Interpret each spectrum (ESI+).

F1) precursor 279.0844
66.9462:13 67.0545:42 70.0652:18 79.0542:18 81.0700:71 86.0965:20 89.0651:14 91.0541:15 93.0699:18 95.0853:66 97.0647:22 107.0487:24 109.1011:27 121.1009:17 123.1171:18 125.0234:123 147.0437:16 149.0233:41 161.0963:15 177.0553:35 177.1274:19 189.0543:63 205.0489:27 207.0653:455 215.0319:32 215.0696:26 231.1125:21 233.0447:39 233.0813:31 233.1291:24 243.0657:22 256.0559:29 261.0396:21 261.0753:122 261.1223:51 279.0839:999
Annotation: Tentative composition C12H16NaO6+. This ion alone may not settle the call. (p = 0.75). Observed at 1.5 min.
Peaks:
- 279.0839 = C12H16NaO6+ precursor
- 207.0653 = C11H11O4+ loss of CH5NaO2
- 205.0489 = C11H9O4+ loss of CH7NaO2
- 189.0543 = C11H9O3+ loss of CH7NaO3
- 177.0553 = C10H9O3+ loss of C2H7NaO3
- 149.0233 = C8H5O3+ loss of C4H11NaO3
- 125.0234 = C6H5O3+ loss of C6H11NaO3
- 123.1171 = C9H15+ loss of C3HNaO6
- 109.1011 = C8H13+ loss of C4H3NaO6
- 107.0487 = C7H7O+ loss of C5H9NaO5
- 97.0647 = C6H9O+ loss of C6H7NaO5
- 95.0853 = C7H11+ loss of C5H5NaO6
- 81.0700 = C6H9+ loss of C6H7NaO6
- 67.0545 = C5H7+

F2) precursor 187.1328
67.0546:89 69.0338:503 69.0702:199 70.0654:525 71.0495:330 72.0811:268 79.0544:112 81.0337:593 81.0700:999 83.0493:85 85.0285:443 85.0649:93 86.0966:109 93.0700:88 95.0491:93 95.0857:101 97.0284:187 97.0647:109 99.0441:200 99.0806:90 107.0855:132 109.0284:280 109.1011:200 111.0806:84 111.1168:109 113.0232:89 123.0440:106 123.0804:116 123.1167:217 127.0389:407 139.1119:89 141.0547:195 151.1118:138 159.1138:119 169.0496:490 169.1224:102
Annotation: Losses from the precursor: H2O to 169.1224, 2 H2O to 151.1118, CH2O2 + H2O to 123.1167. By mass alone: 169.1224 C10H17O2+, 139.1119 C9H15O+, 123.1167 C9H15+, 111.1168 C8H15+, 111.0806 C7H11O+, 109.1011 C8H13+, 99.0806 C6H11O+, 99.0441 C5H7O2+, 97.0647 C6H9O+, 95.0857 C7H11+, 85.0649 C5H9O+, 85.0285 C4H5O2+, 83.0493 C5H7O+, 81.0700 C6H9+, 71.0495 C4H7O+, 69.0702 C5H9+, 69.0338 C4H5O+, 67.0546 C5H7+. Observed at 0.7 min.

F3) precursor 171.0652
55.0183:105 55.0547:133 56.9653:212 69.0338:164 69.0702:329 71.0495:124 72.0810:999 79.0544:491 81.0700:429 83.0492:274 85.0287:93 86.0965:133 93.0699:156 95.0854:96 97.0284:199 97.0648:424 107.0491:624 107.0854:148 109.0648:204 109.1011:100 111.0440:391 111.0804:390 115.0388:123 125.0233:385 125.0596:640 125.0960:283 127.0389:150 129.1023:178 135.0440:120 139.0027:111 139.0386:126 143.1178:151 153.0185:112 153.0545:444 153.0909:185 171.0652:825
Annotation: Losses from the precursor: H2O to 153.0545, CH2O2 to 125.0596, CH2O2 + H2O to 107.0491, C2H2O3 to 97.0648. By mass alone: 153.0545 C8H9O3+, 139.0386 C7H7O3+, 127.0389 C6H7O3+, 125.0596 C7H9O2+, 125.0233 C6H5O3+, 115.0388 C5H7O3+, 111.0804 C7H11O+, 111.0440 C6H7O2+, 109.0648 C7H9O+, 107.0491 C7H7O+, 97.0648 C6H9O+, 97.0284 C5H5O2+, 95.0854 C7H11+, 93.0699 C7H9+, 85.0287 C4H5O2+, 83.0492 C5H7O+, 81.0700 C6H9+, 79.0544 C6H7+, 71.0495 C4H7O+, 69.0702 C5H9+, 69.0338 C4H5O+, 55.0547 C4H7+, 55.0183 C3H3O+. Observed at 0.6 min.

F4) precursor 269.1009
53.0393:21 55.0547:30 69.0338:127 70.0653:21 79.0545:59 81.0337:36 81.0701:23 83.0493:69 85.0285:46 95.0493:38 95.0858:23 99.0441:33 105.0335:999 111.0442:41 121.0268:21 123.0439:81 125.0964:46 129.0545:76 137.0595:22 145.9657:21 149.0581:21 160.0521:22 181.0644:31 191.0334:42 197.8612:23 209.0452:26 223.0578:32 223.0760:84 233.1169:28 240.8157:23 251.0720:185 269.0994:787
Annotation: By mass alone: 129.0545 C6H9O3+, 123.0439 C7H7O2+, 83.0493 C5H7O+, 79.0545 C6H7+, 69.0338 C4H5O+. Observed at 1.4 min.

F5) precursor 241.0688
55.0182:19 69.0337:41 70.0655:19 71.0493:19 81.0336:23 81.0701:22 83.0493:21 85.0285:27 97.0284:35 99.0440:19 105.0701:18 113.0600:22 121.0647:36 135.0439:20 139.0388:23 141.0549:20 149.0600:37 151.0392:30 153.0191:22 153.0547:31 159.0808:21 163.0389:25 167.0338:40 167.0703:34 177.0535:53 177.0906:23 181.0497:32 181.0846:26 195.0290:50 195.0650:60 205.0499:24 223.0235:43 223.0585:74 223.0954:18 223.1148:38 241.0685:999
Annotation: Losses from the precursor: H2O to 223.0585, CH2O2 + H2O to 177.0535. By mass alone: 167.0703 C9H11O3+, 153.0547 C8H9O3+, 141.0549 C7H9O3+, 139.0388 C7H7O3+, 121.0647 C8H9O+, 113.0600 C6H9O2+, 99.0440 C5H7O2+, 97.0284 C5H5O2+, 85.0285 C4H5O2+, 83.0493 C5H7O+, 81.0701 C6H9+, 81.0336 C5H5O+, 71.0493 C4H7O+, 70.0655 C4H8N+, 69.0337 C4H5O+, 55.0182 C3H3O+. Observed at 0.7 min.

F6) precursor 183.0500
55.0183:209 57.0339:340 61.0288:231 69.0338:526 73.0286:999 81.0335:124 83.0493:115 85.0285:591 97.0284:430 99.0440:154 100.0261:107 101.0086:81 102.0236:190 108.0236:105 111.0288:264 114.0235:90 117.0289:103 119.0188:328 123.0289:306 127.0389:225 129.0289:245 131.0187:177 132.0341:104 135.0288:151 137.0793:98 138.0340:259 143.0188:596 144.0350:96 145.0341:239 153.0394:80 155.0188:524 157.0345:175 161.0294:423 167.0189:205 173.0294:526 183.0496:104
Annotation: Losses from the precursor: C2H4 to 155.0188, C2H4O2 to 123.0289. By mass alone: 73.0286 C3H5O2+, 61.0288 C2H5O2+. Observed at 0.3 min.

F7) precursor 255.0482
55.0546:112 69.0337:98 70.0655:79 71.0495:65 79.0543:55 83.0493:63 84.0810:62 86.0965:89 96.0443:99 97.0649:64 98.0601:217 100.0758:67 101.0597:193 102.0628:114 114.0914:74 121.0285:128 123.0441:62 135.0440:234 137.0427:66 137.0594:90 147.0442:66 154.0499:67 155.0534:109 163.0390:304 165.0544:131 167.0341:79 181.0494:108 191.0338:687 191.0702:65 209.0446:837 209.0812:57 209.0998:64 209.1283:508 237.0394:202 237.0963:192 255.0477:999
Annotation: By mass alone: 123.0441 C7H7O2+, 101.0597 C5H9O2+, 97.0649 C6H9O+, 96.0443 C5H6NO+, 83.0493 C5H7O+, 79.0543 C6H7+, 71.0495 C4H7O+, 69.0337 C4H5O+, 55.0546 C4H7+. Observed at 0.6 min.

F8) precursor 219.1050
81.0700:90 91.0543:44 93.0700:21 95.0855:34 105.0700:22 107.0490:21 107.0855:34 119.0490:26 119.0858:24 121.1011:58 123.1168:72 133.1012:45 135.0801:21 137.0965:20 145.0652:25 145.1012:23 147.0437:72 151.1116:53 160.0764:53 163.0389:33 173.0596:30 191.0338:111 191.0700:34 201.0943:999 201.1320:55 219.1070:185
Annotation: Tentative composition C10H19O3S+. (p = 0.59). Observed at 1.3 min.
Peaks:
- 219.1070 = C10H19O3S+ precursor
- 201.0943 = C10H17O2S+ loss of H2O
- 151.1116 = C10H15O+ loss of H4O2S
- 133.1012 = C10H13+ loss of H6O3S
- 123.1168 = C9H15+ loss of CH4O3S
- 91.0543 = C7H7+ loss of C3H12O3S
- 81.0700 = C6H9+ loss of C4H10O3S

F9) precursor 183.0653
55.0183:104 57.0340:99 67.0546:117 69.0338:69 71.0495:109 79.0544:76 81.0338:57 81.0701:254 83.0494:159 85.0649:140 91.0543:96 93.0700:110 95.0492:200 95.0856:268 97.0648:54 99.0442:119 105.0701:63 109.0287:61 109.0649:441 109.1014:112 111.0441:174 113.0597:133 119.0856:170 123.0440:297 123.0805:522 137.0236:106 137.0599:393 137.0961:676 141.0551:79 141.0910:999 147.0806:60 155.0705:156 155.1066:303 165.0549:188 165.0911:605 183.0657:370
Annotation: C9H11O4+; most likely C9H10O4 as [M+H]+. No structure assigned. (p = 0.72). Observed at 1.0 min.
Peaks:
- 183.0657 = C9H11O4+ precursor
- 165.0549 = C9H9O3+ loss of H2O
- 155.0705 = C8H11O3+ loss of CO
- 141.0551 = C7H9O3+ loss of C2H2O
- 137.0599 = C8H9O2+ loss of CH2O2
- 137.0236 = C7H5O3+ loss of C2H6O
- 123.0440 = C7H7O2+ loss of C2H4O2
- 113.0597 = C6H9O2+ loss of C3H2O2
- 111.0441 = C6H7O2+ loss of C3H4O2
- 109.0649 = C7H9O+ loss of C2H2O3
- 109.0287 = C6H5O2+ loss of C3H6O2
- 105.0701 = C8H9+ loss of CH2O4
- 99.0442 = C5H7O2+ loss of C4H4O2
- 97.0648 = C6H9O+ loss of C3H2O3
- 95.0856 = C7H11+ loss of C2O4
- 95.0492 = C6H7O+ loss of C3H4O3
- 93.0700 = C7H9+ loss of C2H2O4
- 91.0543 = C7H7+ loss of C2H4O4
- 85.0649 = C5H9O+ loss of C4H2O3
- 83.0494 = C5H7O+ loss of C4H4O3
- 81.0701 = C6H9+ loss of C3H2O4
- 81.0338 = C5H5O+ loss of C4H6O3
- 79.0544 = C6H7+ loss of C3H4O4
- 71.0495 = C4H7O+ loss of C5H4O3
- 69.0338 = C4H5O+ loss of C5H6O3
- 67.0546 = C5H7+ loss of C4H4O4
- 57.0340 = C3H5O+ loss of C6H6O3
- 55.0183 = C3H3O+ loss of C6H8O3

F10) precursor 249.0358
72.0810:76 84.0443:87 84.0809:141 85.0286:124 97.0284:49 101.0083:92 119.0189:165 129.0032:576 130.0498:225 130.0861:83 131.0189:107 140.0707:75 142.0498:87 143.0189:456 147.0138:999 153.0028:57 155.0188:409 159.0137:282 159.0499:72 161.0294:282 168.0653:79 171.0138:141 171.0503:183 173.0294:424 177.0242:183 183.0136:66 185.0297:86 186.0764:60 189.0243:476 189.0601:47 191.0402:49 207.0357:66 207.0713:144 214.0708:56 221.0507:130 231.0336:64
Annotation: By mass alone: 85.0286 C4H5O2+. Observed at 0.3 min.

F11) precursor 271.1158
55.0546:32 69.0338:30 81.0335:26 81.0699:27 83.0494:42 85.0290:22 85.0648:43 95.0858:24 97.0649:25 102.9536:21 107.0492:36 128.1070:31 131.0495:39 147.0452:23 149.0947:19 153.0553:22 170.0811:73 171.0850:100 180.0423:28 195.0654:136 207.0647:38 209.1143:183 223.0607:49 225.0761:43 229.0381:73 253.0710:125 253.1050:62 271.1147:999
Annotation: Losses from the precursor: H2O to 253.1050. By mass alone: 128.1070 C7H14NO+, 107.0492 C7H7O+, 97.0649 C6H9O+, 95.0858 C7H11+, 85.0648 C5H9O+, 83.0494 C5H7O+, 81.0699 C6H9+, 81.0335 C5H5O+, 69.0338 C4H5O+, 55.0546 C4H7+. Observed at 1.3 min.

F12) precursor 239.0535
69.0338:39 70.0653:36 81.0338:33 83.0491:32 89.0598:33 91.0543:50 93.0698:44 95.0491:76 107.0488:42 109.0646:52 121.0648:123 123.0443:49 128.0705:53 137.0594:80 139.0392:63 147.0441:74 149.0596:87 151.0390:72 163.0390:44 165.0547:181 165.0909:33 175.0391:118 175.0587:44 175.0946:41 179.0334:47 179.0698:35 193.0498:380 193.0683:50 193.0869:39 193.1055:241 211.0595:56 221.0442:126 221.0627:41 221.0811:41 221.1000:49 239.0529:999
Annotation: Tentative composition C9H12NaO6+. This ion alone may not settle the call. Observed at 0.7 min.

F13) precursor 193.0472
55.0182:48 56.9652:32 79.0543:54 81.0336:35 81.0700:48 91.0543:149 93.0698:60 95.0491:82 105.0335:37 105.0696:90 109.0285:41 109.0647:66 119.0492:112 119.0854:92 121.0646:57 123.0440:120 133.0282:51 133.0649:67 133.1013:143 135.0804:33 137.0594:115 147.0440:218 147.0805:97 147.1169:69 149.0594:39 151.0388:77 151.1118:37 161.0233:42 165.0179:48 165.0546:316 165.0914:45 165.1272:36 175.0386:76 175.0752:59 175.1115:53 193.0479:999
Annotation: Ion formula C8H10NaO4+; adduct and structure open. This ion alone may not settle the call. Observed at 1.2 min.

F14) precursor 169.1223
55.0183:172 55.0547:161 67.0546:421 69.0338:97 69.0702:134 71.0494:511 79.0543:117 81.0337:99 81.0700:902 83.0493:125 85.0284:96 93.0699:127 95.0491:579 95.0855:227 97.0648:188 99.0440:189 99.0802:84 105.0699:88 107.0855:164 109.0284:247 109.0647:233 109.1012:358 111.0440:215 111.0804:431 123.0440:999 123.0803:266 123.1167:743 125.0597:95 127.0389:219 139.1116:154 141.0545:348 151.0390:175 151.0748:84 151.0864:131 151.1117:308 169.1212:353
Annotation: Ion formula C10H17O2+; adduct and structure open. (p = 1.00). Observed at 0.7 min.
Peaks:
- 169.1212 = C10H17O2+ precursor
- 151.1117 = C10H15O+ loss of H2O
- 139.1116 = C9H15O+ loss of CH2O
- 125.0597 = C7H9O2+ loss of C3H8
- 123.1167 = C9H15+ loss of CH2O2
- 123.0803 = C8H11O+ loss of C2H6O
- 111.0804 = C7H11O+ loss of C3H6O
- 111.0440 = C6H7O2+ loss of C4H10
- 109.1012 = C8H13+ loss of C2H4O2
- 109.0647 = C7H9O+ loss of C3H8O
- 107.0855 = C8H11+ loss of C2H6O2
- 105.0699 = C8H9+ loss of C2H8O2
- 99.0802 = C6H11O+ loss of C4H6O
- 99.0440 = C5H7O2+ loss of C5H10
- 97.0648 = C6H9O+ loss of C4H8O
- 95.0855 = C7H11+ loss of C3H6O2
- 95.0491 = C6H7O+ loss of C4H10O
- 93.0699 = C7H9+ loss of C3H8O2
- 85.0284 = C4H5O2+ loss of C6H12
- 83.0493 = C5H7O+ loss of C5H10O
- 81.0700 = C6H9+ loss of C4H8O2
- 81.0337 = C5H5O+ loss of C5H12O
- 79.0543 = C6H7+ loss of C4H10O2
- 71.0494 = C4H7O+ loss of C6H10O
- 69.0702 = C5H9+ loss of C5H8O2
- 69.0338 = C4H5O+ loss of C6H12O
- 67.0546 = C5H7+ loss of C5H10O2
- 55.0547 = C4H7+ loss of C6H10O2
- 55.0183 = C3H3O+ loss of C7H14O

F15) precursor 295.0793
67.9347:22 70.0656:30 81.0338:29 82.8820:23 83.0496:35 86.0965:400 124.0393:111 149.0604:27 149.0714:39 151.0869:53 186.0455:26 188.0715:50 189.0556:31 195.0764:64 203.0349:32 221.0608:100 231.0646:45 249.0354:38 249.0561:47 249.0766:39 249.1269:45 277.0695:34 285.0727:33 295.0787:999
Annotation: By mass alone: 124.0393 C6H6NO2+, 86.0965 C5H12N+, 83.0496 C5H7O+, 81.0338 C5H5O+, 70.0656 C4H8N+. Observed at 0.9 min.

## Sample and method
Source given for the study: environmental samples
Instrument: Q Exactive
Preparation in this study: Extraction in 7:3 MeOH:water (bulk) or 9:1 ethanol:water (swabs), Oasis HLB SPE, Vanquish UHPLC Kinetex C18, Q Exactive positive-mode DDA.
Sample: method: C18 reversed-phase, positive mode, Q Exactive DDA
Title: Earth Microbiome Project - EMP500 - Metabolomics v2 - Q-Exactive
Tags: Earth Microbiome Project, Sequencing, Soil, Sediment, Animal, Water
